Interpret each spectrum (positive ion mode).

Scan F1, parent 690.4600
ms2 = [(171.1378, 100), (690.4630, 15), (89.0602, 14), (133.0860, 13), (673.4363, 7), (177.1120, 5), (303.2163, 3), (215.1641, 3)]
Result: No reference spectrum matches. Formula: undetermined. Small ions: 89.0602 C4H9O2+. Eluted at 5.6 min.

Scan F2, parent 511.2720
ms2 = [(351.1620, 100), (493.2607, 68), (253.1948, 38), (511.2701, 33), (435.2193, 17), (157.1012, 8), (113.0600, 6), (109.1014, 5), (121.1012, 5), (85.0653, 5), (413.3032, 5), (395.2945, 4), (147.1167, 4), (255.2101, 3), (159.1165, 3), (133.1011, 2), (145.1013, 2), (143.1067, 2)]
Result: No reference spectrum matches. Formula: undetermined. Small ions: 157.1012 C12H13+, 113.0600 C6H9O2+. Eluted at 5.5 min.

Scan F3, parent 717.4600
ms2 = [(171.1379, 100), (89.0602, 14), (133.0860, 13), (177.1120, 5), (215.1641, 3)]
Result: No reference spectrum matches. Formula: undetermined. Small ions: 89.0602 C4H9O2+. Eluted at 5.6 min.

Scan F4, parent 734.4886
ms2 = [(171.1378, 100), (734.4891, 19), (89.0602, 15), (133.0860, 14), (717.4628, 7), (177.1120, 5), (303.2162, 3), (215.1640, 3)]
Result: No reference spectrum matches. Formula: undetermined. Small ions: 89.0602 C4H9O2+. Often a marker: 89.0602 (polyethylene glycol unit); isomers are possible. Eluted at 5.6 min.

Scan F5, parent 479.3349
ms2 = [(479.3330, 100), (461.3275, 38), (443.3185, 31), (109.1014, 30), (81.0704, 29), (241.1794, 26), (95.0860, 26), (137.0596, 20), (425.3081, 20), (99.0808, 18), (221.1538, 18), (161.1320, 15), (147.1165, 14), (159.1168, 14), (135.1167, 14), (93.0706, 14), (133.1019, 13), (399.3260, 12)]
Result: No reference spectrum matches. Formula: undetermined. Small ions: 161.1320 C12H17+, 159.1168 C12H15+, 147.1165 C11H15+, 135.1167 C10H15+, 133.1019 C10H13+, 109.1014 C8H13+, 99.0808 C6H11O+, 95.0860 C7H11+, 93.0706 C7H9+, 81.0704 C6H9+. Eluted at 5.5 min.

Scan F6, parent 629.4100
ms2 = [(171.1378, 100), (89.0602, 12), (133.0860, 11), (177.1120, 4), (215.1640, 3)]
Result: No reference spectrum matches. Formula: undetermined. Small ions: 89.0602 C4H9O2+. Eluted at 5.6 min.

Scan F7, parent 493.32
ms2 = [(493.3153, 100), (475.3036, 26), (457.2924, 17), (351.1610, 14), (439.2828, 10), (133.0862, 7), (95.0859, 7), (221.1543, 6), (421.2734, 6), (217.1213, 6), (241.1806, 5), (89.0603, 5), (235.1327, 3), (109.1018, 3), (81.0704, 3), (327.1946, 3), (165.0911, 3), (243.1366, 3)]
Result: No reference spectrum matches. Formula: undetermined. Small ions: 133.0862 C6H13O3+, 109.1018 C8H13+, 95.0859 C7H11+, 89.0603 C4H9O2+, 81.0704 C6H9+. Often a marker: 133.0862 (polyethylene glycol unit), 89.0603 (polyethylene glycol unit); isomers are possible. Eluted at 5.5 min.

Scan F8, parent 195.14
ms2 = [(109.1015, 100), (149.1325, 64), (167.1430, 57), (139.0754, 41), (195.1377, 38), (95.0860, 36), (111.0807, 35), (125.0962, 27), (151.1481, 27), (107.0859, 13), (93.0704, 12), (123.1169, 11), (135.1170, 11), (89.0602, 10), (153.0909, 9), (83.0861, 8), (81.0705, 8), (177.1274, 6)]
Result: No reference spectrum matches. Formula: undetermined. Small ions: 135.1170 C10H15+, 125.0962 C8H13O+, 123.1169 C9H15+, 111.0807 C7H11O+, 109.1015 C8H13+, 107.0859 C8H11+, 95.0860 C7H11+, 93.0704 C7H9+, 89.0602 C4H9O2+, 83.0861 C6H11+, 81.0705 C6H9+. Eluted at 5.6 min.

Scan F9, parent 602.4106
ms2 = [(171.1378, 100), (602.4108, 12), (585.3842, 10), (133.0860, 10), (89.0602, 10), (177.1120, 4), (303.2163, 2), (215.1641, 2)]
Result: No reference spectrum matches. Formula: undetermined. Small ions: 89.0602 C4H9O2+. Eluted at 5.6 min.

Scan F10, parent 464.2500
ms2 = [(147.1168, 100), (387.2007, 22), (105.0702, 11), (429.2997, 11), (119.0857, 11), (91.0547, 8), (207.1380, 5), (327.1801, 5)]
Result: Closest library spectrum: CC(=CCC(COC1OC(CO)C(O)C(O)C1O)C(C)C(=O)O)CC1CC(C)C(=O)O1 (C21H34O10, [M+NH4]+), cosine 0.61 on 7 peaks; too weak to name it. Formula: undetermined. Small ions: 147.1168 C11H15+, 119.0857 C9H11+, 105.0702 C8H9+, 91.0547 C7H7+. Eluted at 5.5 min.

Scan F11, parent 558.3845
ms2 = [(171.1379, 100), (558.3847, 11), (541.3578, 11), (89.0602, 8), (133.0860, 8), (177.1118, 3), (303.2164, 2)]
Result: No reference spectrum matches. Formula: undetermined. Small ions: 89.0602 C4H9O2+. Eluted at 5.7 min.

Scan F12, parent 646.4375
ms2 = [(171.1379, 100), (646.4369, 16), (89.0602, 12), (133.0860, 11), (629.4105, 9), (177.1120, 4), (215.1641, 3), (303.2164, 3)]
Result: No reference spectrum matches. Formula: undetermined. Small ions: 89.0602 C4H9O2+. Eluted at 5.6 min.

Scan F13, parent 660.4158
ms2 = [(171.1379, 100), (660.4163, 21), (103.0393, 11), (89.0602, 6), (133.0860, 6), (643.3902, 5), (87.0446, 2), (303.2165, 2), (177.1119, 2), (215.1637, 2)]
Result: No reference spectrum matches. Formula: undetermined. Small ions: 103.0393 C4H7O3+, 89.0602 C4H9O2+. Eluted at 5.7 min.

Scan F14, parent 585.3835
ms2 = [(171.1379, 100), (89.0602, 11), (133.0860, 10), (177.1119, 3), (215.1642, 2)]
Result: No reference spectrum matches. Formula: undetermined. Small ions: 89.0602 C4H9O2+. Eluted at 5.7 min.

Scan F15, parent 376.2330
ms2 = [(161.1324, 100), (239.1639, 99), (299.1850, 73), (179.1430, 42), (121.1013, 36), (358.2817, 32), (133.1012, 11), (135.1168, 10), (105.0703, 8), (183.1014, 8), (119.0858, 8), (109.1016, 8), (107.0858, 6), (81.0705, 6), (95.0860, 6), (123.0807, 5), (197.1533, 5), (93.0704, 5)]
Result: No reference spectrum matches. Formula: undetermined. Small ions: 161.1324 C12H17+, 135.1168 C10H15+, 133.1012 C10H13+, 123.0807 C8H11O+, 121.1013 C9H13+, 119.0858 C9H11+, 109.1016 C8H13+, 107.0858 C8H11+, 105.0703 C8H9+, 95.0860 C7H11+, 81.0705 C6H9+. Eluted at 5.4 min.

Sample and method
Species: Homo sapiens
Mass spectrometer: Q Exactive
Material: feces
Method: Q Exactive
Study: AMG SeedGrant
